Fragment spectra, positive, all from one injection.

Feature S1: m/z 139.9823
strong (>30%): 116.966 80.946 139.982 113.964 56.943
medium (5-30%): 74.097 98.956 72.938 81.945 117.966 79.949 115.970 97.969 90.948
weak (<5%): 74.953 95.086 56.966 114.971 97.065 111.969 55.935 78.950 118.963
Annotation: Likely inorganic or metal-containing ion. Retention 2.0 min.

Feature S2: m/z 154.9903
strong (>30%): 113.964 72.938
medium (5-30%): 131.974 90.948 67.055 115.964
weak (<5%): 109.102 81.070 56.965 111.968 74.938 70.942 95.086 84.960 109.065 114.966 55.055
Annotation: Probably not a sample metabolite as such: iron adduct ion, FeC4H7N2O+. Retention 2.0 min.

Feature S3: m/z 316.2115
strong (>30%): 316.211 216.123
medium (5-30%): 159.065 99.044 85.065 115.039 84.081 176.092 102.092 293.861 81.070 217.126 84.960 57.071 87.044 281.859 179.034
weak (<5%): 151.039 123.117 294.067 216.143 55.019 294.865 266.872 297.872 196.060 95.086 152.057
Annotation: Tentatively COC(=O)CCC(=O)OCCN1C(C)(C)CC(O)CC1(C)C or a related isomer (C16H29NO5, [M+H]+). Retention 1.9 min.
Fragment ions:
- 55.019 C3H3O+
- 57.071 C4H9+
- 81.070 C6H9+
- 84.081 C5H10N+
- 85.065 C5H9O+
- 87.044 C4H7O2+
- 99.044 C5H7O2+
- 102.092 C5H12NO+
- 115.039 C5H7O3+
- 123.117 C9H15+ (C7H15NO5 lost)
- 151.039 C8H7O3+ (C8H23NO2 lost)
- 159.065 C7H11O4+ (C9H19NO lost)
- 176.092 C7H14NO4+ (C9H16O lost)
- 216.123 C10H18NO4+ (C6H12O lost)
- 316.211 precursor
Ranked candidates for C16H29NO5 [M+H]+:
- COC(=O)CCC(=O)OCCN1C(C)(C)CC(O)CC1(C)C 0.25
- C=C(CC(=O)OC)OOCCN1C(C)(C)CC(O)CC1(C)C 0.07
- CC1(C)CC(O)CC(C)(C)N1CCOC(=O)CCCC(=O)O (in silico) 0.03
- something else 0.65

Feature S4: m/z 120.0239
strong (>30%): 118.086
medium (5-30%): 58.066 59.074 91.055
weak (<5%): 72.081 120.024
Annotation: Formula: undetermined. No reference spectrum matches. Retention 2.0 min.

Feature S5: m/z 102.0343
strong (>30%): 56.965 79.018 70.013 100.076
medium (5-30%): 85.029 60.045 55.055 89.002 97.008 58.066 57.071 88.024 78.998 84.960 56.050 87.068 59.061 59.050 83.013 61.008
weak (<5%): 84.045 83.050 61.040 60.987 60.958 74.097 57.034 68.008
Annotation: Formula: undetermined. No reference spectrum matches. Retention 1.9 min.

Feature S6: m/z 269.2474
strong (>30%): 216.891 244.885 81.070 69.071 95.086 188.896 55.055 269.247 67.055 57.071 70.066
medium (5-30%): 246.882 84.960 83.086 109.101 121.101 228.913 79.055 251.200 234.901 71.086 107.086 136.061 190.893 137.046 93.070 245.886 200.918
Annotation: Low-mass fragments fit 109.101 C8H13+, 95.086 C7H11+, 83.086 C6H11+, 81.070 C6H9+, 71.086 C5H11+, 69.071 C5H9+, 67.055 C5H7+, 57.071 C4H9+, 55.055 C4H7+. Formula: undetermined. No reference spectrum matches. Retention 2.0 min.

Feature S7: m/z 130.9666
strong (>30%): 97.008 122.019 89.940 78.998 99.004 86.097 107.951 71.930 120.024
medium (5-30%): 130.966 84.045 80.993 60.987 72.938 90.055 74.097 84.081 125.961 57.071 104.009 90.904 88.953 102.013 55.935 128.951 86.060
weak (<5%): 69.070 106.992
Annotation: Probably not a sample metabolite as such: iron adduct ion, FeC2H5NO2+. This scan alone may not settle the call. Retention 2.0 min.

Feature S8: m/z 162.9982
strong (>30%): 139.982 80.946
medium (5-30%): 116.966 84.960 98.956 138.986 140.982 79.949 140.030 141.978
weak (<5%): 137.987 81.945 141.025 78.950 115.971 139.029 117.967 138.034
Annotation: Likely inorganic or metal-containing ion. Retention 2.0 min.

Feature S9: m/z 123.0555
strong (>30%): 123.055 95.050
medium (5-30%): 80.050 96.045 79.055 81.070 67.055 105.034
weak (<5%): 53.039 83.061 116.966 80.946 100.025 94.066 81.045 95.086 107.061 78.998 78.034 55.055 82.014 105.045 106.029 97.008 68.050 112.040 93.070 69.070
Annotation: Ion formula C6H7N2O+; adduct and structure open. Retention 2.0 min.

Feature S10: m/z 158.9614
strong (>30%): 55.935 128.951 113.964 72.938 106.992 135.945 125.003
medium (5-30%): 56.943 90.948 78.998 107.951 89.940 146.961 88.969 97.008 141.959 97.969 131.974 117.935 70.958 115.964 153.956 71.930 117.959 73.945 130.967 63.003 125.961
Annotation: Likely inorganic or metal-containing ion. Retention 1.9 min.

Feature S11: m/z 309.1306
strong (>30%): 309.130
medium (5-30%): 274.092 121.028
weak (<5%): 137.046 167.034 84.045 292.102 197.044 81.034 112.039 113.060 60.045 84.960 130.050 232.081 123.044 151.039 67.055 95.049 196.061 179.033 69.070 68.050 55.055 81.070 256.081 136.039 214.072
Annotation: Best ion formula, uncertain: C14H22NaO6+. Another ion of the same compound would help confirm this. Retention 1.9 min.
Fragment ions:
- 55.055 C4H7+
- 67.055 C5H7+
- 69.070 C5H9+
- 81.034 C5H5O+
- 81.070 C6H9+
- 95.049 C6H7O+
- 113.060 C6H9O2+ (C8H13NaO4 lost)
- 121.028 C7H5O2+ (C7H17NaO4 lost)
- 123.044 C7H7O2+ (C7H15NaO4 lost)
- 137.046 C4H9O5+ (C10H13NaO lost)
- 151.039 C8H7O3+ (C6H15NaO3 lost)
- 167.034 C8H7O4+ (C6H15NaO2 lost)
- 197.044 C9H9O5+ (C5H13NaO lost)
- 309.130 precursor

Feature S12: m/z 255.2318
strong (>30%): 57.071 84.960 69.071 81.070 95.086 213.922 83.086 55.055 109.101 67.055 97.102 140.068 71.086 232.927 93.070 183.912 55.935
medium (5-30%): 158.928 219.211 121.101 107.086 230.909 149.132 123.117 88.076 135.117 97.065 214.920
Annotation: Mass differences fit 2 H2O to 219.211. Low-mass fragments fit 123.117 C9H15+, 109.101 C8H13+, 97.102 C7H13+, 97.065 C6H9O+, 95.086 C7H11+, 83.086 C6H11+, 81.070 C6H9+, 71.086 C5H11+, 69.071 C5H9+, 67.055 C5H7+, 57.071 C4H9+, 55.055 C4H7+. Formula: undetermined. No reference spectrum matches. Retention 2.0 min.

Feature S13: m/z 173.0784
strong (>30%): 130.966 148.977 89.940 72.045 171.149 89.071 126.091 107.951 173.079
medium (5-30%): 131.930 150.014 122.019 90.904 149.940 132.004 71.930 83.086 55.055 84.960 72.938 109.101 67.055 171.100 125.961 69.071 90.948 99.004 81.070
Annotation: Best ion formula, uncertain: C6H14NaO4+. The call may need more than this one scan. Much of the strong signal is not assigned to this ion. Retention 1.9 min.

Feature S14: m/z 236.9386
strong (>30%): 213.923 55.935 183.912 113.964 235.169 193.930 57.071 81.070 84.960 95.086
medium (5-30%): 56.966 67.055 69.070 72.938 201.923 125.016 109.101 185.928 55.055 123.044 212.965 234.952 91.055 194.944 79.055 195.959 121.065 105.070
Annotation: Likely inorganic or metal-containing ion. This scan alone may not settle the call. Retention 2.0 min.

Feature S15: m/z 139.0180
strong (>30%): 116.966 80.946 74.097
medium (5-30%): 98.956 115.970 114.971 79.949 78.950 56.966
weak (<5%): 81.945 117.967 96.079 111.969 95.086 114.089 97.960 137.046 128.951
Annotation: Likely inorganic or metal-containing ion. Retention 2.0 min.

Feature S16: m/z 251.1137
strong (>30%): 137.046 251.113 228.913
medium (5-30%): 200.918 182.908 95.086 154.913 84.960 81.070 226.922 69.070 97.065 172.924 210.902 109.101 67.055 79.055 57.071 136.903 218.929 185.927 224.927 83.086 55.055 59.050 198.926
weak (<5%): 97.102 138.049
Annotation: Low-mass fragments fit 109.101 C8H13+, 97.065 C6H9O+, 83.086 C6H11+, 81.070 C6H9+, 69.070 C5H9+, 67.055 C5H7+, 59.050 C3H7O+, 57.071 C4H9+, 55.055 C4H7+. Formula: undetermined. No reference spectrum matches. Retention 1.9 min.

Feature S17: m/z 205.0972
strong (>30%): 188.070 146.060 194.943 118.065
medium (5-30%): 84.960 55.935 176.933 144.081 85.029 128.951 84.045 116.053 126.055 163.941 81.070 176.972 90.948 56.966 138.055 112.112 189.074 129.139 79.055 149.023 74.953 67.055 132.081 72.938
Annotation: Likely formula C11H12N2O2 ([M+H]+, ion C11H13N2O2+). Retention 1.9 min.
Fragment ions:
- 67.055 C5H7+ (C6H6N2O2 lost)
- 79.055 C6H7+ (C5H6N2O2 lost)
- 81.070 C6H9+ (C5H4N2O2 lost)
- 84.045 C4H6NO+ (C7H7NO lost)
- 85.029 C4H5O2+ (C7H8N2 lost)
- 118.065 C8H8N+ (C3H5NO2 lost)
- 126.055 C6H8NO2+ (C5H5N lost)
- 132.081 C9H10N+ (C2H3NO2 lost)
- 138.055 C7H8NO2+ (C4H5N lost)
- 144.081 C10H10N+ (CH3NO2 lost)
- 146.060 C9H8NO+ (C2H5NO lost)
- 188.070 C11H10NO2+ (NH3 lost)
Ranked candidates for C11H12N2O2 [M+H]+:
- Tryptophan, NC(Cc1c[nH]c2ccccc12)C(=O)O 0.38
- something else 0.62

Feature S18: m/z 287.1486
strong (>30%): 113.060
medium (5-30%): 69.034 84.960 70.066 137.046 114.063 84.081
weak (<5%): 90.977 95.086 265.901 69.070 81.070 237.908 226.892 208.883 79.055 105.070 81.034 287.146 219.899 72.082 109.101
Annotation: Low-mass fragments fit 113.060 C6H9O2+, 84.081 C5H10N+, 70.066 C4H8N+, 69.034 C4H5O+. Formula: undetermined. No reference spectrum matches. Retention 1.9 min.

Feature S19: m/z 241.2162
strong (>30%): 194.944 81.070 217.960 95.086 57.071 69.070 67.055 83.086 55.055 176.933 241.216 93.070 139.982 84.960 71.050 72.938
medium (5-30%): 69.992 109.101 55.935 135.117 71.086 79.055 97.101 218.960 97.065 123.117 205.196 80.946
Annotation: Ion formula C15H29O2+; adduct and structure open. Retention 1.9 min.
Fragment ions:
- 55.055 C4H7+ (C11H22O2 lost)
- 57.071 C4H9+ (C11H20O2 lost)
- 67.055 C5H7+ (C10H22O2 lost)
- 69.070 C5H9+ (C10H20O2 lost)
- 71.050 C4H7O+ (C11H22O lost)
- 71.086 C5H11+ (C10H18O2 lost)
- 79.055 C6H7+ (C9H22O2 lost)
- 81.070 C6H9+ (C9H20O2 lost)
- 83.086 C6H11+ (C9H18O2 lost)
- 93.070 C7H9+ (C8H20O2 lost)
- 95.086 C7H11+ (C8H18O2 lost)
- 97.065 C6H9O+ (C9H20O lost)
- 97.101 C7H13+ (C8H16O2 lost)
- 109.101 C8H13+ (C7H16O2 lost)
- 123.117 C9H15+ (C6H14O2 lost)
- 205.196 C15H25+ (2 H2O lost)
- 241.216 precursor

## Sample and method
Acquired on: Q Exactive
Preparation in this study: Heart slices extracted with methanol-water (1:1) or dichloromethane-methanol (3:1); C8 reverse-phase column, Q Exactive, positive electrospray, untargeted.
Run type: pooled QC
Method: C8 column, positive mode, Q Exactive
Study: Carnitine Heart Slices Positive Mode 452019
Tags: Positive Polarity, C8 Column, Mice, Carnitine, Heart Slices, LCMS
